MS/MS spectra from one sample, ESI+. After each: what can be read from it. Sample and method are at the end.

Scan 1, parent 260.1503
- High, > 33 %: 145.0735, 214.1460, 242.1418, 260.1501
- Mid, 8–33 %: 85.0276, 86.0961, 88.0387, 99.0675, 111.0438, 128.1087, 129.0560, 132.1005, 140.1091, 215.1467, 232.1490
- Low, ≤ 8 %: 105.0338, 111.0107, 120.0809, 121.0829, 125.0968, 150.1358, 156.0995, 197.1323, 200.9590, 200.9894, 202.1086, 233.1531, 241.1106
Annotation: Best ion formula, uncertain: C12H22NO5+. Eluted at 100 s.

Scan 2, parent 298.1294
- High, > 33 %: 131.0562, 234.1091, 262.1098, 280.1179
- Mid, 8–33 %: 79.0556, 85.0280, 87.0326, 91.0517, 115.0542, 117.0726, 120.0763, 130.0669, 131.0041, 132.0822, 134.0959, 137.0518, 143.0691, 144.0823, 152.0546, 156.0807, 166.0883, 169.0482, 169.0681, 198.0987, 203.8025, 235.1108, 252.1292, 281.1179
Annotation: Ion formula C14H20NO6+; adduct and structure open. This scan alone may not settle the call. Eluted at 101 s.

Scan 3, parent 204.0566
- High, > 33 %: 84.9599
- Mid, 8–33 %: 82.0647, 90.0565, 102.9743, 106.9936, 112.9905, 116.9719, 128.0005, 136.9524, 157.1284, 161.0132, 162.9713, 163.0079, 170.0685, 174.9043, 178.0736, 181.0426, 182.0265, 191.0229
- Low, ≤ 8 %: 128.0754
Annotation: Mass differences fit H2S to 170.0685. No formula scored well. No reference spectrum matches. Eluted at 98 s.

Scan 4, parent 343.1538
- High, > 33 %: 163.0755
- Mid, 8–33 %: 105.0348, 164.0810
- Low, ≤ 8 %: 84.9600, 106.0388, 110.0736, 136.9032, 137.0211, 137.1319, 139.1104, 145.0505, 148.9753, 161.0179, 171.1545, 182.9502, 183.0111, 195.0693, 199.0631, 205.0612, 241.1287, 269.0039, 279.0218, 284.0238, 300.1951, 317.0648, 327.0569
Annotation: Tentatively Di(propylene glycol) dibenzoate, CC(COCC(C)OC(=O)c1ccccc1)OC(=O)c1ccccc1 or a related isomer (C20H22O5, [M+H]+). This scan alone may not settle the call. Estimated probability 0.69. Eluted at 98 s.
Peak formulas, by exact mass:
163.0755: C10H11O2+
Ranked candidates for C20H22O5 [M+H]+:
Di(propylene glycol) dibenzoate, CC(COCC(C)OC(=O)c1ccccc1)OC(=O)c1ccccc1: 0.39
2-(2-benzoyloxypropoxy)propyl benzoate, CC(COC(=O)c1ccccc1)OCC(C)OC(=O)c1ccccc1: 0.19
3-(3-benzoyloxypropoxy)propyl benzoate, O=C(OCCCOCCCOC(=O)c1ccccc1)c1ccccc1: 0.08
none of these: 0.34

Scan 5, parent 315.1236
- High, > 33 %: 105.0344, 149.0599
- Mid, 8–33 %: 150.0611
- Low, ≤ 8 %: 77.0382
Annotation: Likely Diethylene glycol dibenzoate, O=C(OCCOCCOC(=O)c1ccccc1)c1ccccc1 (C18H18O5, [M+H]+). This scan alone may not settle the call. Estimated probability 0.77. Eluted at 103 s.
Peak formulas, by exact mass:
149.0599: C9H9O2+ (piece *CCOC(=O)c1ccccc1)
105.0344: C7H5O+ benzoyl
Ranked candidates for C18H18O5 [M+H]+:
Diethylene glycol dibenzoate, O=C(OCCOCCOC(=O)c1ccccc1)c1ccccc1: 0.77
none of these: 0.23

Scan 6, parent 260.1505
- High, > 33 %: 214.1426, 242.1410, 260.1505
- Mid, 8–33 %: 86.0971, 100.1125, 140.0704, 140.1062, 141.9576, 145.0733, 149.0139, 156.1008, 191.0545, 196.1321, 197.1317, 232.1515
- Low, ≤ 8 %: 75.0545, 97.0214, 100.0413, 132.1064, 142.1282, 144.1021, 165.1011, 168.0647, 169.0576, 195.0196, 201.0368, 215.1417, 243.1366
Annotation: Ion formula C12H22NO5+; adduct and structure open. This scan alone may not settle the call. Eluted at 101 s.

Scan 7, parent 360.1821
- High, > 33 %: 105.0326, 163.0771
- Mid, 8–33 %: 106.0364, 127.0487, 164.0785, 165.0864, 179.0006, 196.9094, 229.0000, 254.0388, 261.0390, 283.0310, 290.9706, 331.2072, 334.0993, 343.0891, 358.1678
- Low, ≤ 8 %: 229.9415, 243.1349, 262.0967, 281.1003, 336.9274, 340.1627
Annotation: Ion formula C20H26NO5+; adduct and structure open. This scan alone may not settle the call. Much of the strong signal is not assigned to this ion. Eluted at 110 s.

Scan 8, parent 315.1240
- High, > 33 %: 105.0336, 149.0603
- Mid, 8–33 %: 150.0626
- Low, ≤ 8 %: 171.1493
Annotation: Tentatively Diethylene glycol dibenzoate, O=C(OCCOCCOC(=O)c1ccccc1)c1ccccc1 or a related isomer (C18H18O5, [M+H]+). This scan alone may not settle the call. Estimated probability 0.69. Eluted at 106 s.
Peak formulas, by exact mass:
149.0603: C9H9O2+
105.0336: C7H5O+
Ranked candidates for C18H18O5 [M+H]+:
Diethylene glycol dibenzoate, O=C(OCCOCCOC(=O)c1ccccc1)c1ccccc1: 0.39
2-[2-(2-benzoyloxyethoxy)ethyl]benzoic acid, O=C(OCCOCCc1ccccc1C(=O)O)c1ccccc1: 0.03
none of these: 0.58

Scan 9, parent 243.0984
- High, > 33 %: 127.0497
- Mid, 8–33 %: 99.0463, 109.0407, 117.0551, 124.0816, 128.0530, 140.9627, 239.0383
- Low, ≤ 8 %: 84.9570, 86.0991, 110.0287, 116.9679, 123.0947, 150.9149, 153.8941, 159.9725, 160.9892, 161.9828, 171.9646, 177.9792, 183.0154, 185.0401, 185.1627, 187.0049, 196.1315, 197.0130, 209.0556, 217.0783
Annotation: Ion C10H15N2O5+, likely [M+H]+ of C10H14N2O5; structure open. Estimated probability 0.90. Eluted at 109 s.
Peak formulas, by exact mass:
209.0556: C9H9N2O4+
127.0497: C5H7N2O2+
117.0551: C5H9O3+
109.0407: C5H5N2O+
Ranked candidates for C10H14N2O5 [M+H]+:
Thymidine, Cc1cn(C2CC(O)C(CO)O2)c(=O)[nH]c1=O: 0.26
Cc1cn(CC2COC(CO)O2)c(=O)[nH]c1=O: 0.05
Cc1cn(C2OCC(CO)C2O)c(=O)[nH]c1=O: 0.03
none of these: 0.66

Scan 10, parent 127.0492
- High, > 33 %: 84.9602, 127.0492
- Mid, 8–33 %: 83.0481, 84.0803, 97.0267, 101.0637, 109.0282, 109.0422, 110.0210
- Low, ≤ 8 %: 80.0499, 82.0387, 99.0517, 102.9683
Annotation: By mass alone: 80.0499 C5H6N+. No formula scored well. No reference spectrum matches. Eluted at 107 s.

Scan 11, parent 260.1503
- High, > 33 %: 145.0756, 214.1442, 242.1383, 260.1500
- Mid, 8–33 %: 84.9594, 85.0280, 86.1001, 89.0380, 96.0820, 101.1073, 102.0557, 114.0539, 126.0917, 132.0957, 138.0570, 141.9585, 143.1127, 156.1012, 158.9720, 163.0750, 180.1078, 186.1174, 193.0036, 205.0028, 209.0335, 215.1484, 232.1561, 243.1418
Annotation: Ion formula C12H22NO5+; adduct and structure open. Eluted at 103 s.

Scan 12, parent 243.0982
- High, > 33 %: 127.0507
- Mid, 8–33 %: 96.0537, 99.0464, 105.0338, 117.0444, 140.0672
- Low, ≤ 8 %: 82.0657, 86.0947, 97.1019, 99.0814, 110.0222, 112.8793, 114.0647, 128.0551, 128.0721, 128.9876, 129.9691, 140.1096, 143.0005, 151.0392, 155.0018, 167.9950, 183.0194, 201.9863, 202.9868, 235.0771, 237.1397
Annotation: Ion C10H15N2O5+, likely [M+H]+ of C10H14N2O5; structure open. Estimated probability 0.88. Eluted at 107 s.
Peak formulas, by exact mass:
151.0392: C8H7O3+
127.0507: C5H7N2O2+
117.0444: C7H5N2+
105.0338: C7H5O+
99.0814: C6H11O+
97.1019: C7H13+
82.0657: C5H8N+
Ranked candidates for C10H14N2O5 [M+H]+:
Thymidine, Cc1cn(C2CC(O)C(CO)O2)c(=O)[nH]c1=O: 0.26
Cc1cn(CC2COC(CO)O2)c(=O)[nH]c1=O: 0.06
5-Methyl-3-deoxyuridine, Cc1cn(C2OC(CO)CC2O)c(=O)[nH]c1=O: 0.06
Cc1cn(CC2OCC(CO)O2)c(=O)[nH]c1=O: 0.04
none of these: 0.58

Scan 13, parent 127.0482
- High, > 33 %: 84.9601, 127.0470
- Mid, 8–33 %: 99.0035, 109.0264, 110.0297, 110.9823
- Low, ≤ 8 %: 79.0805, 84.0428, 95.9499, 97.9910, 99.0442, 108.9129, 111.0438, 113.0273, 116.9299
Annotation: No formula scored well. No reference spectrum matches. Eluted at 105 s.

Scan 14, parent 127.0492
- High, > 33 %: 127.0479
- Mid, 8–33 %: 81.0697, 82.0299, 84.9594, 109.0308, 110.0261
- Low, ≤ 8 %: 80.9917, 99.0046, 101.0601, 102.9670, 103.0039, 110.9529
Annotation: No formula scored well. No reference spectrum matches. Eluted at 112 s.

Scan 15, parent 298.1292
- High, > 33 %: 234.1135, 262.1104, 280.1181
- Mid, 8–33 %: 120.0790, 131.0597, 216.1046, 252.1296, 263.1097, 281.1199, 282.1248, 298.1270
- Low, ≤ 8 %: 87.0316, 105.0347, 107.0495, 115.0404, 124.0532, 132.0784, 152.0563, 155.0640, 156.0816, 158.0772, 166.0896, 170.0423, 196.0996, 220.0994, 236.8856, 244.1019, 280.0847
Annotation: Ion C14H20NO6+, likely [M+H]+ of C14H19NO6; structure open. Class: Carboxylic acids and derivatives. This scan alone may not settle the call. Estimated probability 0.92. Eluted at 99 s.
Peak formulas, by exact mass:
298.1270: C14H20NO6+ (precursor)
280.1181: C14H18NO5+
234.1135: C13H16NO3+
156.0816: C11H10N+
152.0563: C4H10NO5+
107.0495: C7H7O+
Ranked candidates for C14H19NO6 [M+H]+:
O=C(O)C(Cc1ccccc1)NCC1(O)OCC(O)C1O: 0.20
O=C(O)C(Cc1ccccc1)NCC(=O)C(O)C(O)CO: 0.09
none of these: 0.71

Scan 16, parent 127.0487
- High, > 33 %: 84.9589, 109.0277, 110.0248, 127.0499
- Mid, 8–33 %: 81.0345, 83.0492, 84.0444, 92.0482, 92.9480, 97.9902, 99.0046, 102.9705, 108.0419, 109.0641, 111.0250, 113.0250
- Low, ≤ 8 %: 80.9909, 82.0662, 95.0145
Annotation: By mass alone: 84.0444 C4H6NO+, 83.0492 C5H7O+. No formula scored well. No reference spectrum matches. Eluted at 101 s.

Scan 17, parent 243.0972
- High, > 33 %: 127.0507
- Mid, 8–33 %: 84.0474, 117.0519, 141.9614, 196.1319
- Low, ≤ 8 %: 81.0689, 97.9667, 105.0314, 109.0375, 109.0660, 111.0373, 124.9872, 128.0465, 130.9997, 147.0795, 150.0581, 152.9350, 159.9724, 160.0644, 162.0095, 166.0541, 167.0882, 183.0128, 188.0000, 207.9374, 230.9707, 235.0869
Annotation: Ion C10H15N2O5+, likely [M+H]+ of C10H14N2O5; structure open. This scan alone may not settle the call. Estimated probability 0.81. Eluted at 104 s.
Peak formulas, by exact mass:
127.0507: C5H7N2O2+
Ranked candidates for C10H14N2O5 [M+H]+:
Thymidine, Cc1cn(C2CC(O)C(CO)O2)c(=O)[nH]c1=O: 0.23
Cc1cn(CC2COC(CO)O2)c(=O)[nH]c1=O: 0.05
5-Methyl-3-deoxyuridine, Cc1cn(C2OC(CO)CC2O)c(=O)[nH]c1=O: 0.05
Cc1cn(CC2OCC(CO)O2)c(=O)[nH]c1=O: 0.04
none of these: 0.63

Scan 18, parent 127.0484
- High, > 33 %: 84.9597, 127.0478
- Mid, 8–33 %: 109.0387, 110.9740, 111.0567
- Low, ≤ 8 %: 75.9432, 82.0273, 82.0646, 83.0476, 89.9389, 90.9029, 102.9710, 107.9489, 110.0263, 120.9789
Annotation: Mass differences fit H2O to 109.0387, CH3NO to 82.0273. No formula scored well. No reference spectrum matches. Eluted at 100 s.

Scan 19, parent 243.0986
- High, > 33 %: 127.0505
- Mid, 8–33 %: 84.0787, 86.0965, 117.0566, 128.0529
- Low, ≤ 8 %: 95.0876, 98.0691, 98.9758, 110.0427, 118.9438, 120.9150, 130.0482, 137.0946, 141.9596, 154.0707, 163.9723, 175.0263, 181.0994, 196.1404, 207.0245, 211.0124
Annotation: Ion C10H15N2O5+, likely [M+H]+ of C10H14N2O5; structure open. This scan alone may not settle the call. Estimated probability 0.78. Eluted at 108 s.
Peak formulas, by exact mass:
154.0707: C4H12NO5+
127.0505: C5H7N2O2+
117.0566: C8H7N+•
86.0965: C5H12N+
Ranked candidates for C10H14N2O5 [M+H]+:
Thymidine, Cc1cn(C2CC(O)C(CO)O2)c(=O)[nH]c1=O: 0.24
Cc1cn(CC2COC(CO)O2)c(=O)[nH]c1=O: 0.05
Cc1cn(C2COC(CO)OC2)c(=O)[nH]c1=O: 0.03
none of these: 0.68

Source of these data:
Species: Homo sapiens
Acquired on: maXis
Recent antibiotic use: <1 week
Clinical group: rotavirus vaccine non-responder
Material: stool
Extract: ethanol extraction
Data set: CMI - UVA Fecal Metabolomics 10.11.2018
